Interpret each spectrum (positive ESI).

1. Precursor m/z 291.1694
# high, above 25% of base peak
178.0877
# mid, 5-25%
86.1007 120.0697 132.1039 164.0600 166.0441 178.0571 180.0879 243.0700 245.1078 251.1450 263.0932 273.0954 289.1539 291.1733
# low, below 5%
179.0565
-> Best ion formula, uncertain: C16H23N2O3+. This scan alone may not settle the call. (p = 0.71). Observed at 3.7 min.
Assigned peaks: m/z 178.0877 C10H12NO2+; m/z 291.1733 precursor

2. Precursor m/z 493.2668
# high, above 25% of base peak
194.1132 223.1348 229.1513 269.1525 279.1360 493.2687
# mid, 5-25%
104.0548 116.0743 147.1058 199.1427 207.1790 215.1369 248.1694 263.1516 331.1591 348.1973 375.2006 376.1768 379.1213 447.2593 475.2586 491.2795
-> Likely formula C24H36N4O7 ([M+H]+, ion C24H37N4O7+). This scan alone may not settle the call. (p = 0.78). Observed at 4.0 min.
Assigned peaks: m/z 194.1132 C6H16N3O4+; m/z 199.1427 C10H19N2O2+; m/z 207.1790 C8H23N4O2+; m/z 215.1369 C10H19N2O3+; m/z 269.1525 C18H21O2+; m/z 279.1360 C14H19N2O4+; m/z 331.1591 C13H23N4O6+; m/z 375.2006 C19H27N4O4+; m/z 376.1768 C20H26NO6+; m/z 379.1213 C16H19N4O7+; m/z 447.2593 C23H35N4O5+ (loss of CH2O2); m/z 475.2586 C24H35N4O6+ (loss of H2O); m/z 493.2687 precursor

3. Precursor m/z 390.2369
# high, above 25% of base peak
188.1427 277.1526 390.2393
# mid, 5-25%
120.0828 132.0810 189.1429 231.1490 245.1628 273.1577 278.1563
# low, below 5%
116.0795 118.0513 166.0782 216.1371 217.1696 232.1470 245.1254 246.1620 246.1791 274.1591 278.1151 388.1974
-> Best ion formula, uncertain: C21H32N3O4+. (p = 0.78). Observed at 4.0 min.
Assigned peaks: m/z 132.0810 C9H10N+; m/z 188.1427 C13H18N+; m/z 216.1371 C14H18NO+; m/z 217.1696 C14H21N2+; m/z 231.1490 C14H19N2O+; m/z 245.1254 C14H17N2O2+; m/z 245.1628 C15H21N2O+; m/z 246.1620 C14H20N3O+; m/z 246.1791 C11H24N3O3+; m/z 273.1577 C16H21N2O2+; m/z 277.1526 C15H21N2O3+; m/z 390.2393 precursor

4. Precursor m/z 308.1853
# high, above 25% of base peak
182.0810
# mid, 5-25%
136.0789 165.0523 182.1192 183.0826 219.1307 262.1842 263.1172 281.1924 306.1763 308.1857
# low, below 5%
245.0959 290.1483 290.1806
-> Likely formula C17H25NO4 ([M+H]+, ion C17H26NO4+). (p = 0.72). Observed at 4.3 min.
Candidates for C17H25NO4 [M+H]+, with the chance of each: 0.18 Tyr-C8:0, CCCCCCCC(=O)NC(Cc1ccc(O)cc1)C(=O)O; 0.82 not listed
Assigned peaks: m/z 182.0810 C9H12NO3+; m/z 182.1192 C10H16NO2+; m/z 308.1857 precursor

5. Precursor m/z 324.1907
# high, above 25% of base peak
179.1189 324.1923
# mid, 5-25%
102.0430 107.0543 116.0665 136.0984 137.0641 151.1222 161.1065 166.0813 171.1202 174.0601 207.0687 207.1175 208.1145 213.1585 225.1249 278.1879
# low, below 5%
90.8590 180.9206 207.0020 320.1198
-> Likely formula C16H25N3O4 ([M+H]+, ion C16H26N3O4+). Class: Carboxylic acids and derivatives. This scan alone may not settle the call. (p = 0.71). Observed at 3.7 min.
Assigned peaks: m/z 136.0984 C5H14NO3+; m/z 151.1222 C9H15N2+; m/z 161.1065 C10H13N2+; m/z 166.0813 C4H12N3O4+; m/z 179.1189 C10H15N2O+; m/z 213.1585 C11H21N2O2+; m/z 225.1249 C11H17N2O3+ (loss of C5H9NO); m/z 278.1879 C15H24N3O2+ (loss of CH2O2); m/z 324.1923 precursor

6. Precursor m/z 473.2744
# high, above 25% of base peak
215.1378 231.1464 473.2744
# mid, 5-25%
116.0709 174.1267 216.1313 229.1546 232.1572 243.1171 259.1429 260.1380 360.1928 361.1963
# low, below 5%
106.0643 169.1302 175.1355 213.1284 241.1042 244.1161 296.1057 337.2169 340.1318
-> Best ion formula, uncertain: C25H37N4O5+. (p = 0.78). Observed at 3.7 min.
Assigned peaks: m/z 106.0643 C7H8N+; m/z 116.0709 C5H10NO2+; m/z 174.1267 C12H16N+; m/z 213.1284 C15H17O+; m/z 215.1378 C10H19N2O3+; m/z 229.1546 C11H21N2O3+; m/z 241.1042 C12H17O5+; m/z 243.1171 C19H15+; m/z 244.1161 C11H18NO5+; m/z 259.1429 C15H19N2O2+; m/z 260.1380 C14H18N3O2+; m/z 337.2169 C23H29O2+; m/z 473.2744 precursor

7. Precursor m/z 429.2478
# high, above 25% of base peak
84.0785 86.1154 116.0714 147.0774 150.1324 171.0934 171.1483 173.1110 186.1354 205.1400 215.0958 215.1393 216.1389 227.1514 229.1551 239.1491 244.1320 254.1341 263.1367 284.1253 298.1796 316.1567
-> Fragments with one fitting formula: 116.0714 C5H10NO2+. Formula candidates: C23H33N4O4+ (score 0.09, explains 83%). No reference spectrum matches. Observed at 3.8 min.

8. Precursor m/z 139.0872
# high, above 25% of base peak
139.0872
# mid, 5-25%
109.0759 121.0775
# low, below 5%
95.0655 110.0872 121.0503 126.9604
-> Likely formula C7H10N2O ([M+H]+, ion C7H11N2O+). (p = 0.88). Observed at 4.2 min.
Candidates for C7H10N2O [M+H]+, with the chance of each: 0.15 2-(3-methylpyrazin-2-yl)ethanol, Cc1nccnc1CCO; 0.15 2-(6-methylpyrazin-2-yl)ethanol, Cc1cncc(CCO)n1; 0.05 2-(5-methylpyrazin-2-yl)ethanol, Cc1cnc(CCO)cn1; 0.03 3-(2-methyl-1H-imidazol-5-yl)prop-2-en-1-ol, Cc1ncc(C=CCO)[nH]1; 0.62 not listed
Assigned peaks: m/z 109.0759 C6H9N2+ (loss of CH2O); m/z 121.0775 C7H9N2+ (loss of H2O); m/z 139.0872 precursor

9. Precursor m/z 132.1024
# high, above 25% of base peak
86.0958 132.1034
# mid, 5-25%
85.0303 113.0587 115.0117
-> Likely formula C6H13NO2 ([M+H]+, ion C6H14NO2+). Observed at 4.2 min.

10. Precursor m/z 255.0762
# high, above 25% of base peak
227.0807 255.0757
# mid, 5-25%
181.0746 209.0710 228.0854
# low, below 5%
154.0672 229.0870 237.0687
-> Likely formula C14H10N2O3 ([M+H]+, ion C14H11N2O3+). This scan alone may not settle the call. (p = 0.93). Observed at 4.0 min.
Candidates for C14H10N2O3 [M+H]+, with the chance of each: 0.13 9H-Pyrido(3,4-b)indole-3-carboxylic acid, 1-acetyl-, CC(=O)c1nc(C(=O)O)cc2c1[nH]c1ccccc12; 0.04 O=C(O)c1cc2c([nH]c3ccccc32)c(C=CO)n1 (in silico); 0.03 5-methyl-4-oxo-1H-1,10-phenanthroline-2-carboxylic acid, Cc1cc2cccnc2c2[nH]c(C(=O)O)cc(=O)c12; 0.80 not listed
Assigned peaks: m/z 181.0746 C12H9N2+ (loss of C2H2O3); m/z 209.0710 C13H9N2O+ (loss of CH2O2); m/z 227.0807 C13H11N2O2+ (loss of CO); m/z 255.0757 precursor

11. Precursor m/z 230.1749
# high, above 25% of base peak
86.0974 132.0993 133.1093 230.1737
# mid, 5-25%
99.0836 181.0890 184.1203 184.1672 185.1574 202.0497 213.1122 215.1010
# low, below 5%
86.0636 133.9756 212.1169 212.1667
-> Ion formula C12H24NO3+; adduct and structure open. This scan alone may not settle the call. Observed at 4.2 min.

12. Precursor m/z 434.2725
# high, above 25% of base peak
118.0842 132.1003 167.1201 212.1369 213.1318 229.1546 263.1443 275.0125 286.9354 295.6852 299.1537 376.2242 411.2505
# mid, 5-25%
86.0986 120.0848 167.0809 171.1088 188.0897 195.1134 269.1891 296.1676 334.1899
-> Fragments with one fitting formula: 118.0842 C5H12NO2+. No formula scored well. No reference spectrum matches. Observed at 3.9 min.

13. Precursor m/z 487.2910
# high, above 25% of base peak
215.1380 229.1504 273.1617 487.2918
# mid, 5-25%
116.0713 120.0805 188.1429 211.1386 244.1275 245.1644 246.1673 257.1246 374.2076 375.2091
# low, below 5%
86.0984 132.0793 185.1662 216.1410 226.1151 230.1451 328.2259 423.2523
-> Best ion formula, uncertain: C26H39N4O5+. (p = 0.75). Observed at 3.7 min.
Assigned peaks: m/z 116.0713 C5H10NO2+; m/z 120.0805 C8H10N+; m/z 132.0793 C9H10N+; m/z 185.1662 C10H21N2O+; m/z 188.1429 C13H18N+; m/z 211.1386 C6H19N4O4+; m/z 215.1380 C10H19N2O3+; m/z 244.1275 C10H18N3O4+; m/z 245.1644 C15H21N2O+; m/z 257.1246 C10H17N4O4+; m/z 273.1617 C16H21N2O2+; m/z 375.2091 C24H27N2O2+; m/z 487.2918 precursor

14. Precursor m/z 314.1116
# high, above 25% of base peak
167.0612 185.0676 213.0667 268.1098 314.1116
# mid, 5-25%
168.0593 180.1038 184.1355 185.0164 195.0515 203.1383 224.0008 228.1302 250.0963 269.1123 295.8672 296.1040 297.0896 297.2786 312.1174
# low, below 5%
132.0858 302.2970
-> [M+H]+ of C16H15N3O4; best candidate, uncertain: CC(O)C(NC(=O)c1cc2c(cn1)[nH]c1ccccc12)C(=O)O. (p = 0.55). Observed at 4.0 min.
Candidates for C16H15N3O4 [M+H]+, with the chance of each: 0.55 CC(O)C(NC(=O)c1cc2c(cn1)[nH]c1ccccc12)C(=O)O; 0.04 CC(O)C(NC(=O)c1nccc2c1[nH]c1ccccc12)C(=O)O (in silico); 0.41 not listed
Assigned peaks: m/z 167.0612 C11H7N2+; m/z 213.0667 C12H9N2O2+; m/z 250.0963 C15H12N3O+ (loss of CH2O2 + H2O); m/z 268.1098 C15H14N3O2+ (loss of CH2O2); m/z 296.1040 C16H14N3O3+ (loss of H2O); m/z 297.0896 C16H13N2O4+ (loss of NH3); m/z 314.1116 precursor

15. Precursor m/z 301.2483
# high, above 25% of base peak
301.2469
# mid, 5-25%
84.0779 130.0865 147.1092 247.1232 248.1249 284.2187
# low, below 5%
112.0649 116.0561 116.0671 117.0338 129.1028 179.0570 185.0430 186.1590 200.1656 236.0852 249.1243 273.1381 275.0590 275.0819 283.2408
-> Likely formula C16H32N2O3 ([M+H]+, ion C16H33N2O3+). Observed at 3.9 min.

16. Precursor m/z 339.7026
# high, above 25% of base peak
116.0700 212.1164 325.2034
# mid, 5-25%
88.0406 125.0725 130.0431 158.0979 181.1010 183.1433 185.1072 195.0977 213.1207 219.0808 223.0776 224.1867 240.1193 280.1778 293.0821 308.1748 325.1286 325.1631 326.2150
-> Fragments with one fitting formula: 125.0725 C6H9N2O+, 116.0700 C5H10NO2+, 88.0406 C3H6NO2+. No formula scored well. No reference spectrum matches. Observed at 3.7 min.

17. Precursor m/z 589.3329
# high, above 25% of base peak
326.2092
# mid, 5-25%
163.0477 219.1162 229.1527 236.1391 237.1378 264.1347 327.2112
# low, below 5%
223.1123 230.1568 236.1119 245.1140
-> Likely formula C29H44N6O7 ([M+H]+, ion C29H45N6O7+). This scan alone may not settle the call. (p = 0.80). Observed at 3.9 min.
Assigned peaks: m/z 219.1162 C17H15+; m/z 229.1527 C11H21N2O3+; m/z 236.1391 C12H18N3O2+; m/z 237.1378 C16H17N2+; m/z 264.1347 C13H18N3O3+

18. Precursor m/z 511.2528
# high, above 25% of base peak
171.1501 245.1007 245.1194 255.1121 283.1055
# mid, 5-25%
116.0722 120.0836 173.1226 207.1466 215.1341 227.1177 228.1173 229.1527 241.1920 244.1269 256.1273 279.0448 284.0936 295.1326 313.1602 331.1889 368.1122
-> Likely formula C27H34N4O6 ([M+H]+, ion C27H35N4O6+). This scan alone may not settle the call. (p = 0.90). Observed at 3.9 min.
Assigned peaks: m/z 116.0722 C5H10NO2+; m/z 171.1501 C9H19N2O+; m/z 227.1177 C14H15N2O+; m/z 228.1173 C6H18N3O6+; m/z 229.1527 C11H21N2O3+; m/z 244.1269 C10H18N3O4+; m/z 255.1121 C15H15N2O2+; m/z 256.1273 C11H18N3O4+; m/z 284.0936 C16H14NO4+; m/z 295.1326 C19H19O3+; m/z 313.1602 C23H21O+; m/z 368.1122 C20H18NO6+

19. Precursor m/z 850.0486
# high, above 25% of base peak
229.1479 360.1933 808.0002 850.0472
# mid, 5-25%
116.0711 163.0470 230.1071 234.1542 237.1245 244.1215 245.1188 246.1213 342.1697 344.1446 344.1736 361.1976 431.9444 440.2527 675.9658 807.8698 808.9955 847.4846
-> Neutral losses: C3H6 to 808.0002. Fragments with one fitting formula: 116.0711 C5H10NO2+. No formula scored well. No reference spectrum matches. Observed at 4.2 min.

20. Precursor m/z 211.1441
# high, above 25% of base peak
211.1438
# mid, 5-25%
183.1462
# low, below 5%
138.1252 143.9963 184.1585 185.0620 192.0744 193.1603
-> Likely formula C11H18N2O2 ([M+H]+, ion C11H19N2O2+). Observed at 4.1 min.

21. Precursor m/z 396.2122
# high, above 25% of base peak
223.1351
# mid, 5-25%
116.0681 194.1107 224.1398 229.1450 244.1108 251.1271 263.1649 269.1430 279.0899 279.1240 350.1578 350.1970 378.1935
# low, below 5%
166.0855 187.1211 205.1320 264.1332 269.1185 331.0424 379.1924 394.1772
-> Likely formula C19H29N3O6 ([M+H]+, ion C19H30N3O6+). Class: Carboxylic acids and derivatives. This scan alone may not settle the call. (p = 0.87). Observed at 3.8 min.
Assigned peaks: m/z 166.0855 C9H12NO2+; m/z 187.1211 C12H15N2+; m/z 205.1320 C12H17N2O+; m/z 229.1450 C12H21O4+; m/z 251.1271 C14H19O4+; m/z 263.1649 C16H23O3+; m/z 264.1332 C13H18N3O3+; m/z 269.1185 C17H17O3+; m/z 279.1240 C15H19O5+; m/z 350.1578 C18H24NO6+ (loss of CH6N2)

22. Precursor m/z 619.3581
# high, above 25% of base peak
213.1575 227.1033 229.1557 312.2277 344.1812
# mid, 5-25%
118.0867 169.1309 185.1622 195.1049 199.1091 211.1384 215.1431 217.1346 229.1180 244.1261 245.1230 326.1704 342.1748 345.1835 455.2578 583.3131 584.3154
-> Fragments with one fitting formula: 118.0867 C5H12NO2+. No formula scored well. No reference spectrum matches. Observed at 3.8 min.

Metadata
Organism: Staphylococcus caprae
MS platform: maXis
Preparation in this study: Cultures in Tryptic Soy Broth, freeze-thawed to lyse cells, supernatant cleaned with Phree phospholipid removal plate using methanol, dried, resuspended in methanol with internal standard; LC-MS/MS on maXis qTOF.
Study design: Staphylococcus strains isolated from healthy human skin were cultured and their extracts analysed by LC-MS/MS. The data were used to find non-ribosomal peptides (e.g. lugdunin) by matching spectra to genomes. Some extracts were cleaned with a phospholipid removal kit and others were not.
This injection: setting: healthy human skin isolate; material: bacterial culture supernatant extract; extract: methanol; medium: Tryptic Soy Broth
Title: Staphylococcus healthy skin isolates
